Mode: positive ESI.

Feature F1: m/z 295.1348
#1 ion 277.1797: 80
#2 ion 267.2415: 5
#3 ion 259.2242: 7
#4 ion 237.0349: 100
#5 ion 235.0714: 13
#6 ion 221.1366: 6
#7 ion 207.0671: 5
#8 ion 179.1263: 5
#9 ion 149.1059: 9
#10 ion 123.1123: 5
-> Likely siloxane background ion. This scan alone may not settle the call. (p = 0.93). It comes off at 87.8 min.

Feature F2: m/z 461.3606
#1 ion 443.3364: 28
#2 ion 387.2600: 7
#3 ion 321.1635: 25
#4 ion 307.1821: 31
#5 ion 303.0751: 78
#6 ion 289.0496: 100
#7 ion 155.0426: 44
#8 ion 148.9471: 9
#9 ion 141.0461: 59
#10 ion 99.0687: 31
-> Composition C29H49O4+; not identified further. This scan alone may not settle the call. Some main peaks are unassigned, so the spectrum may be mixed. It comes off at 89.2 min.

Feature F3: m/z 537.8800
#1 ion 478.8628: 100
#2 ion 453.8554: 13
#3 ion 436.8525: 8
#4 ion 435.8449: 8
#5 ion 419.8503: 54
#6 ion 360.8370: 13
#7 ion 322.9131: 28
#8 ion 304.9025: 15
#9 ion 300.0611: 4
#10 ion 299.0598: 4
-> Likely inorganic or metal-containing ion. (p = 0.80). It comes off at 87.9 min.

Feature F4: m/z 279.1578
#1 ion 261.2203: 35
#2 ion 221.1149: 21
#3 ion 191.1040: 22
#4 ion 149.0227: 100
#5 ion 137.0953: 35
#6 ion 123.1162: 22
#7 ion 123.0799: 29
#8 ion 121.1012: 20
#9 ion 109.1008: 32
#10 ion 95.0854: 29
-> Likely formula C16H22O4 ([M+H]+, ion C16H23O4+). (p = 0.78). It comes off at 88.7 min.
Peak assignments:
  m/z 95.0854 C7H11+
  m/z 109.1008 C8H13+
  m/z 121.1012 C9H13+
  m/z 123.0799 C8H11O+
  m/z 123.1162 C9H15+
  m/z 137.0953 C9H13O+
  m/z 149.0227 C8H5O3+

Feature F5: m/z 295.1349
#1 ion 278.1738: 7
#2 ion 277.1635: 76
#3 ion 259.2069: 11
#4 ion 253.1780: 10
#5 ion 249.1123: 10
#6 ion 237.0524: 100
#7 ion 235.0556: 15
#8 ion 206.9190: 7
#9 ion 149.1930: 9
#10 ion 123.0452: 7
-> Likely siloxane background ion. This scan alone may not settle the call. (p = 0.93). It comes off at 89.8 min.

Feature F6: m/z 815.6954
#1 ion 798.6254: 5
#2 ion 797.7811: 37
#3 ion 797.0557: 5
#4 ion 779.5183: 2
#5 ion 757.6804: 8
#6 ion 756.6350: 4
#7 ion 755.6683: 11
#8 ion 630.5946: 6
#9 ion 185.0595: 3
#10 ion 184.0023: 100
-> Tentative composition C47H96N2O6P+. This scan alone may not settle the call. It comes off at 89.3 min.

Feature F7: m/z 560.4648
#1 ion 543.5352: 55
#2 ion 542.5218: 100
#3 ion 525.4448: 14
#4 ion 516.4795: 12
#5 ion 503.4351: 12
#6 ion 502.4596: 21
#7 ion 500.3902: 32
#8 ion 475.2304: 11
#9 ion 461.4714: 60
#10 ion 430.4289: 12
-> Tentative composition C35H62NO4+. This scan alone may not settle the call. It comes off at 89.4 min.

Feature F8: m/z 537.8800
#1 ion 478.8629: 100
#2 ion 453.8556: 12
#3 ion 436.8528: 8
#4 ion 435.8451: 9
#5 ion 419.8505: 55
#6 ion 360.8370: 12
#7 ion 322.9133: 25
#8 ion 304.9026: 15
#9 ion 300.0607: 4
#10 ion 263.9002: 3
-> Likely inorganic or metal-containing ion. (p = 0.80). It comes off at 89.0 min.

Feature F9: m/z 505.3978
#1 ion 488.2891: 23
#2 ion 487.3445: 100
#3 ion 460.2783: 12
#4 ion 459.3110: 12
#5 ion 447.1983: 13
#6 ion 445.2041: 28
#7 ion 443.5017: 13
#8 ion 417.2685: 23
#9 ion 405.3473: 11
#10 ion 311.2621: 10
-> Tentative composition C30H53N2O4+. This scan alone may not settle the call. Some main peaks are unassigned, so the spectrum may be mixed. It comes off at 89.5 min.

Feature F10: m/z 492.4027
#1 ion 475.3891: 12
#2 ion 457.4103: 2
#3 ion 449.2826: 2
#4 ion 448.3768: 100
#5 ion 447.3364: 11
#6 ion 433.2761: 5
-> Tentative composition C30H54NO4+. This scan alone may not settle the call. (p = 0.78). It comes off at 88.9 min.
Peak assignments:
  m/z 448.3768 C28H50NO3+ (C2H4O lost)

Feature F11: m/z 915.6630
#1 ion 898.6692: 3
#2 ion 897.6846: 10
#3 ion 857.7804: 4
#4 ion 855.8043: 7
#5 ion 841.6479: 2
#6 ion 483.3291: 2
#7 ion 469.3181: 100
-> Tentative composition C56H92NaO8+. This scan alone may not settle the call. It comes off at 87.9 min.

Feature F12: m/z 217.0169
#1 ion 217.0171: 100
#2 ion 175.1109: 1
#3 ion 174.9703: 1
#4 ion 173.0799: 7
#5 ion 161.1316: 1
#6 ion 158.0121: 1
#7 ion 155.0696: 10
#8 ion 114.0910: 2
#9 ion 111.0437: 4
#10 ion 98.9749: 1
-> Mass differences fit C3H6 to 174.9703. Low-mass fragments fit 111.0437 C6H7O2+. No confident formula. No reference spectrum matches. It comes off at 89.3 min.

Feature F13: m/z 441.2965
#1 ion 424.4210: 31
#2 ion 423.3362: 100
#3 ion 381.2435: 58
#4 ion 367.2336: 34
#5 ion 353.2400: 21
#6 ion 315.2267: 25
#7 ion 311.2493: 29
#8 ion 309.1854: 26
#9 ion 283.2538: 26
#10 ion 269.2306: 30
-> Tentative composition C26H42NaO4+. Another ion of the same compound would help confirm this. It comes off at 89.1 min.

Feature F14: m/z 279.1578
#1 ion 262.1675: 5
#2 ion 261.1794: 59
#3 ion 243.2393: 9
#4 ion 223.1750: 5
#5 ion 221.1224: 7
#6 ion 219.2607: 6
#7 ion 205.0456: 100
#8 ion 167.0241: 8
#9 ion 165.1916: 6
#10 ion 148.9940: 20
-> Composition C16H23O4+; not identified further. This scan alone may not settle the call. Some main peaks are unassigned, so the spectrum may be mixed. It comes off at 87.7 min.

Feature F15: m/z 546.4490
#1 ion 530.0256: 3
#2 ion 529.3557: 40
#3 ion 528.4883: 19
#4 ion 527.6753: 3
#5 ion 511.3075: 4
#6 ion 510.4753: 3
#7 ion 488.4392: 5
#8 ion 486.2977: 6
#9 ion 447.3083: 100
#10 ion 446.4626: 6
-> Tentative composition C34H60NO4+. This scan alone may not settle the call. Some main peaks are unassigned, so the spectrum may be mixed. It comes off at 89.1 min.

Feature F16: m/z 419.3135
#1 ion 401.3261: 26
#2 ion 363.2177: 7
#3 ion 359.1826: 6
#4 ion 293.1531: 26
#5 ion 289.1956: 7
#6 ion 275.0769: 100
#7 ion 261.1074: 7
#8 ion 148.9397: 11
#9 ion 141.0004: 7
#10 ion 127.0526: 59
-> Composition C26H43O4+; not identified further. This scan alone may not settle the call. Some main peaks are unassigned, so the spectrum may be mixed. It comes off at 89.2 min.

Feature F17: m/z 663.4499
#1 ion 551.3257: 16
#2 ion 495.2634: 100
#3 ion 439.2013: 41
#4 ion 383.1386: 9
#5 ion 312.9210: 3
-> Likely Tris(2,4-di-tert-butylphenyl)phosphate, CC(C)(C)c1ccc(OP(=O)(Oc2ccc(C(C)(C)C)cc2C(C)(C)C)Oc2ccc(C(C)(C)C)cc2C(C)(C)C)c(C(C)(C)C)c1 or a close isomer (C42H63O4P, [M+H]+). Likely class: Organic phosphoric acids and derivatives. (p = 0.83). It comes off at 89.1 min.
Possible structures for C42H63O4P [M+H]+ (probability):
  Tris(2,4-di-tert-butylphenyl)phosphate, CC(C)(C)c1ccc(OP(=O)(Oc2ccc(C(C)(C)C)cc2C(C)(C)C)Oc2ccc(C(C)(C)C)cc2C(C)(C)C)c(C(C)(C)C)c1, p=43%
  tris(3,5-ditert-butylphenyl) phosphate, CC(C)(C)c1cc(OP(=O)(Oc2cc(C(C)(C)C)cc(C(C)(C)C)c2)Oc2cc(C(C)(C)C)cc(C(C)(C)C)c2)cc(C(C)(C)C)c1, p=3%
  something else, p=54%
Peak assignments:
  m/z 383.1386 C22H24O4P+
  m/z 439.2013 C26H32O4P+
  m/z 495.2634 C30H40O4P+
  m/z 551.3257 C34H48O4P+

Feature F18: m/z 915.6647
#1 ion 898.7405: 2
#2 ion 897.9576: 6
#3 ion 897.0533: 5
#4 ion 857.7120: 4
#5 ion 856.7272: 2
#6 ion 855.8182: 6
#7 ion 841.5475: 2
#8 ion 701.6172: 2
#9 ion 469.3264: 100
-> Tentative composition C56H92NaO8+. (p = 0.54). It comes off at 89.9 min.
Peak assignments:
  m/z 469.3264 C28H46NaO4+

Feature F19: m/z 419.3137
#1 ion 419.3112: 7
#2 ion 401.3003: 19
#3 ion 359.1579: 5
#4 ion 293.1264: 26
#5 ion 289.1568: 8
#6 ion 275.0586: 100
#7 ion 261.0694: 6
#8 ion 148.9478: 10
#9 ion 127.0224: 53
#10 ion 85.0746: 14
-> Tentative composition C26H43O4+. This scan alone may not settle the call. Some main peaks are unassigned, so the spectrum may be mixed. It comes off at 88.2 min.

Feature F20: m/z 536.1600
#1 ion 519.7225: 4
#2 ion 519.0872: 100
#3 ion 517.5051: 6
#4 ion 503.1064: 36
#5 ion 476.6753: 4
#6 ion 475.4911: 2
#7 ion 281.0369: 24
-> Likely siloxane background ion. This scan alone may not settle the call. (p = 0.93). It comes off at 87.5 min.

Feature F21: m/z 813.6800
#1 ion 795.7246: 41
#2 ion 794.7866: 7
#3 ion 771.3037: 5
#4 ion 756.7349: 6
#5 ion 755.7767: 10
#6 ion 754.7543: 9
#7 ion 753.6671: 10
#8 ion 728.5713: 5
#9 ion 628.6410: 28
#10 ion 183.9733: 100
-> Tentative composition C47H94N2O6P+. This scan alone may not settle the call. It comes off at 87.8 min.

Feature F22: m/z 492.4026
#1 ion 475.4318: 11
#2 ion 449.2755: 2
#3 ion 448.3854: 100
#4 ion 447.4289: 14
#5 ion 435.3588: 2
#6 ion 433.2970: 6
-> Tentative composition C30H54NO4+. This scan alone may not settle the call. Some main peaks are unassigned, so the spectrum may be mixed. It comes off at 87.8 min.

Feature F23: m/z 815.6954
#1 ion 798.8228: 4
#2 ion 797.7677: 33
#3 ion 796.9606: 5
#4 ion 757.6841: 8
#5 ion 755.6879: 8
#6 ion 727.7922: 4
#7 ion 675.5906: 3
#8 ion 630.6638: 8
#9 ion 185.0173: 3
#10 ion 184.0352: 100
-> Tentative composition C47H96N2O6P+. It comes off at 88.3 min.

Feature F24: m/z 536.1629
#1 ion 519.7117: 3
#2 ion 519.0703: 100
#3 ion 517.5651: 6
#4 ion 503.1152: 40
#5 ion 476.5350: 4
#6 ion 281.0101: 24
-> Likely siloxane background ion. This scan alone may not settle the call. (p = 0.93). It comes off at 88.6 min.

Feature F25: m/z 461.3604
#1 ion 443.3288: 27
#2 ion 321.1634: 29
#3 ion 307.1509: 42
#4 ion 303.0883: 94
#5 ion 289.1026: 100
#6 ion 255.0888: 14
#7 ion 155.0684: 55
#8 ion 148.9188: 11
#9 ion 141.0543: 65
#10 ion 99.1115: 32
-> Tentative composition C29H49O4+. This scan alone may not settle the call. Some main peaks are unassigned, so the spectrum may be mixed. It comes off at 88.1 min.

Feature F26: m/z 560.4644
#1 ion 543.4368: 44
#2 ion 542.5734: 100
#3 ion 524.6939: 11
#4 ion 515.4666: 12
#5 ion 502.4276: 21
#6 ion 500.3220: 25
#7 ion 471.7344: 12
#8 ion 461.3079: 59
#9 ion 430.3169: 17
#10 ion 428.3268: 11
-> Tentative composition C35H62NO4+. This scan alone may not settle the call. It comes off at 88.3 min.

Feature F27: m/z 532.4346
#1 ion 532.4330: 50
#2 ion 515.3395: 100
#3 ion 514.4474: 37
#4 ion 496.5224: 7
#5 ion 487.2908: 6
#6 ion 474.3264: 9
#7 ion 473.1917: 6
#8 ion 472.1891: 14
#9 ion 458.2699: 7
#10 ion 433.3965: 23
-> Tentative composition C33H58NO4+. This scan alone may not settle the call. Some main peaks are unassigned, so the spectrum may be mixed. It comes off at 88.8 min.

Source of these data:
Species: Mus musculus
Mass spectrometer: LTQ Orbitrap Velos
Material: lung
Time: 4 days
Method: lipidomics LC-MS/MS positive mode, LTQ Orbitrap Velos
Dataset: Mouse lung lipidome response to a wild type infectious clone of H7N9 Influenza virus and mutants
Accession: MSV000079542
